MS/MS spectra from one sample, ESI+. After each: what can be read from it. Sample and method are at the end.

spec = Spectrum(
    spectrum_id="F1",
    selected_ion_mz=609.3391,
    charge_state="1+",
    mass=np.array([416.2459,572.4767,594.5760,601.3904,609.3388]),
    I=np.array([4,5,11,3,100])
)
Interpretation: Best ion formula, uncertain: C34H50NaO8+. This scan alone may not settle the call. RT 815 s.

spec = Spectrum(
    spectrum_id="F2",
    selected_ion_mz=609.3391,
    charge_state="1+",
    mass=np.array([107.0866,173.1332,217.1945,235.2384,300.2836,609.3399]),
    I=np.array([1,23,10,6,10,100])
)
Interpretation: Best ion formula, uncertain: C34H50NaO8+. This scan alone may not settle the call. (p = 0.77). RT 822 s.
Annotated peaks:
  173.1332: C13H17+
  217.1945: C16H25+
  609.3399: precursor

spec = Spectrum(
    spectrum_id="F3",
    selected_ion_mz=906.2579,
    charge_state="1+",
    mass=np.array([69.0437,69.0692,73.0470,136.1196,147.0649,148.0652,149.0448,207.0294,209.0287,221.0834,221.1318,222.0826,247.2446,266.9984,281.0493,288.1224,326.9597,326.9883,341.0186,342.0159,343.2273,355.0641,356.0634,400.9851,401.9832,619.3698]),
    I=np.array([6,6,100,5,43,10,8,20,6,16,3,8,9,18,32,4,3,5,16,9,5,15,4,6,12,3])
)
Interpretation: Reads as siloxane background ion. (p = 0.95). RT 815 s.

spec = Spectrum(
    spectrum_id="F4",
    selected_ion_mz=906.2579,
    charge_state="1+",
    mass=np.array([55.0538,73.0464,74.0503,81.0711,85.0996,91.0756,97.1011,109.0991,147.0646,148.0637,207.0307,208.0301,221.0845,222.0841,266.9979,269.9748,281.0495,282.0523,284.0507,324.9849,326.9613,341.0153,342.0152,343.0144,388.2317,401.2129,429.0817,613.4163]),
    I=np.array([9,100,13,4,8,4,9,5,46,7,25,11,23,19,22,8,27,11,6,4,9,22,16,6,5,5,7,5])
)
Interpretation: Reads as siloxane background ion. (p = 0.95). RT 817 s.

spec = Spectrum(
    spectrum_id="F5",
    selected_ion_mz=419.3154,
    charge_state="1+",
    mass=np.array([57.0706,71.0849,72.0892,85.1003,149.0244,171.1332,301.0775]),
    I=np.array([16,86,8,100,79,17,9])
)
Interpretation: Low-mass fragments fit 85.1003 C6H13+, 71.0849 C5H11+, 57.0706 C4H9+. RT 821 s.

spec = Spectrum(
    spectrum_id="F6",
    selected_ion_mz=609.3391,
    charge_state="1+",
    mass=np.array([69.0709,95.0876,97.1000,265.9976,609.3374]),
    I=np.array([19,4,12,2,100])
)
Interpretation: Ion formula C34H50NaO8+; adduct and structure open. This ion alone may not settle the call. RT 819 s.

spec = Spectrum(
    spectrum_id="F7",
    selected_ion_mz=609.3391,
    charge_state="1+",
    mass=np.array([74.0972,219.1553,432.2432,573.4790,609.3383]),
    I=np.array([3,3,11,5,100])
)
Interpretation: Best ion formula, uncertain: C34H50NaO8+. This scan alone may not settle the call. RT 815 s.

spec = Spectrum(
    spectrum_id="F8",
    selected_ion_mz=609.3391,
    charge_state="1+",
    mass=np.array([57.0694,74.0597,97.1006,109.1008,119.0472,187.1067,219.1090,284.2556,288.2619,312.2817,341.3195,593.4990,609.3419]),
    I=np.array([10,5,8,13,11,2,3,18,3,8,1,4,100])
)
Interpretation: Best ion formula, uncertain: C34H50NaO8+. This scan alone may not settle the call. (p = 0.67). RT 821 s.
Annotated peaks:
  57.0694: C4H9+
  97.1006: C7H13+
  109.1008: C8H13+
  119.0472: C6H8NaO+
  312.2817: C23H36+•
  609.3419: precursor

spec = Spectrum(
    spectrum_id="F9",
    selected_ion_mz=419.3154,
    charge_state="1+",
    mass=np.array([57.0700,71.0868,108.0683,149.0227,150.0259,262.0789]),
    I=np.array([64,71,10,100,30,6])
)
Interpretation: C26H43O4+; most likely C26H42O4 as [M+H]+. No structure assigned. This scan alone may not settle the call. (p = 0.93). RT 817 s.
Annotated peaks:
  57.0700: C4H9+
  149.0227: C8H5O3+

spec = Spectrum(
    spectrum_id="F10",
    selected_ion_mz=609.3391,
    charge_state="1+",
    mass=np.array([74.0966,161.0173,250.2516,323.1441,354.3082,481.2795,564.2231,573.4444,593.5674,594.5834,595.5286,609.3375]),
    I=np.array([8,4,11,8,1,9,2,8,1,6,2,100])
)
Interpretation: Best ion formula, uncertain: C34H50NaO8+. This scan alone may not settle the call. RT 821 s.

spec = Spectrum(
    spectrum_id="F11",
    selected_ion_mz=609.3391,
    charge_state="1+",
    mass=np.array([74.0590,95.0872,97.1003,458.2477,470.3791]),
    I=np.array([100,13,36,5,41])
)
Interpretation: Best ion formula, uncertain: C34H50NaO8+. This scan alone may not settle the call. Some main peaks are unassigned, so the spectrum may be mixed. RT 823 s.

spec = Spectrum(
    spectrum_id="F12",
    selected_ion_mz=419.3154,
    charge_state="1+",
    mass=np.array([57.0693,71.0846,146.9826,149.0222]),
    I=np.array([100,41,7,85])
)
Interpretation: C26H43O4+; most likely C26H42O4 as [M+H]+. No structure assigned. (p = 0.73). RT 822 s.
Candidates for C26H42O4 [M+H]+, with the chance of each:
  Diisononyl phthalate, CC(C)CCCCCCOC(=O)c1ccccc1C(=O)OCCCCCCC(C)C, p=0.26
  Octyl decyl phthalate, CCCCCCCCCCOC(=O)c1ccccc1C(=O)OCCCCCCCC, p=0.08
  CC(C)CCCCCCCOC(=O)c1ccccc1C(=O)OCCCCCC(C)C, p=0.06
  Dinonyl phthalate, CCCCCCCCCOC(=O)c1ccccc1C(=O)OCCCCCCCCC, p=0.06
  CC(C)CCCCCCCCOC(=O)c1ccccc1C(=O)OCCCCC(C)C, p=0.05
  other, p=0.49
Annotated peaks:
  57.0693: C4H9+
  71.0846: C5H11+

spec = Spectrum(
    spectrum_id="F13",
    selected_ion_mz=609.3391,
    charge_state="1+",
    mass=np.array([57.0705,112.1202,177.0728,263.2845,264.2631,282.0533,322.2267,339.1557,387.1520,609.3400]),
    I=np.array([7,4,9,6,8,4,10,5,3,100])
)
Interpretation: Best ion formula, uncertain: C34H50NaO8+. This scan alone may not settle the call. RT 819 s.

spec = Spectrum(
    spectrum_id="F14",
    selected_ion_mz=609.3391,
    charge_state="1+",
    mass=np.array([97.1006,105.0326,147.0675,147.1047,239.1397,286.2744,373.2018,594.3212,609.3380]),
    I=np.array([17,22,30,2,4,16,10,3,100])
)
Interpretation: Best ion formula, uncertain: C34H50NaO8+. This scan alone may not settle the call. (p = 0.66). RT 823 s.
Annotated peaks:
  97.1006: C7H13+
  105.0326: C7H5O+
  239.1397: C15H20NaO+
  373.2018: C22H29O5+
  609.3380: precursor

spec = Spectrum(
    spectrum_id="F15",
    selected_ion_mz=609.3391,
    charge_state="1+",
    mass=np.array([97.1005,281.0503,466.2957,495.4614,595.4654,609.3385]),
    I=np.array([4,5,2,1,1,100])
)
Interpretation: Best ion formula, uncertain: C34H50NaO8+. This scan alone may not settle the call. RT 823 s.

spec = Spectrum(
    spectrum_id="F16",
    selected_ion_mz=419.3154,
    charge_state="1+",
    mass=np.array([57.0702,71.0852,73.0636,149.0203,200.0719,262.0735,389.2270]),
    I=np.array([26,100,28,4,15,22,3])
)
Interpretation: C26H43O4+; most likely C26H42O4 as [M+H]+. No structure assigned. (p = 0.77). RT 814 s.
Candidates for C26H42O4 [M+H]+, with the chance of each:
  Diisononyl phthalate, CC(C)CCCCCCOC(=O)c1ccccc1C(=O)OCCCCCCC(C)C, p=0.29
  Bis(3,5,5-trimethylhexyl) phthalate, CC(CCOC(=O)c1ccccc1C(=O)OCCC(C)CC(C)(C)C)CC(C)(C)C, p=0.08
  other, p=0.63
Annotated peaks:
  57.0702: C4H9+
  71.0852: C5H11+

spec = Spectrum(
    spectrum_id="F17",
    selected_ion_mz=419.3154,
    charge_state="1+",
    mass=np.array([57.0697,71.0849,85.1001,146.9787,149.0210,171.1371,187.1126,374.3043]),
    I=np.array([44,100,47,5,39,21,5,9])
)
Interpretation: Low-mass fragments fit 71.0849 C5H11+, 57.0697 C4H9+. RT 817 s.

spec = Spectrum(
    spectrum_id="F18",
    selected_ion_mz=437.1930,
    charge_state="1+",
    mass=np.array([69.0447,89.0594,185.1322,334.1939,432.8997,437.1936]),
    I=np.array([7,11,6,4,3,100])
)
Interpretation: Best ion formula, uncertain: C24H30NaO6+. This scan alone may not settle the call. (p = 0.75). RT 823 s.
Annotated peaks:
  185.1322: C14H17+
  334.1939: C23H26O2+•
  437.1936: precursor

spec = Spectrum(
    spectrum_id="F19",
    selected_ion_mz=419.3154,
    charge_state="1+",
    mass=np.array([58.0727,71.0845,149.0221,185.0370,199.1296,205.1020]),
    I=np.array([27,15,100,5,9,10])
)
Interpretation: Best ion formula, uncertain: C26H43O4+. RT 814 s.

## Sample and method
Organism: Tunicata
Acquired on: 6545 Q-TOF LC/MS
Preparation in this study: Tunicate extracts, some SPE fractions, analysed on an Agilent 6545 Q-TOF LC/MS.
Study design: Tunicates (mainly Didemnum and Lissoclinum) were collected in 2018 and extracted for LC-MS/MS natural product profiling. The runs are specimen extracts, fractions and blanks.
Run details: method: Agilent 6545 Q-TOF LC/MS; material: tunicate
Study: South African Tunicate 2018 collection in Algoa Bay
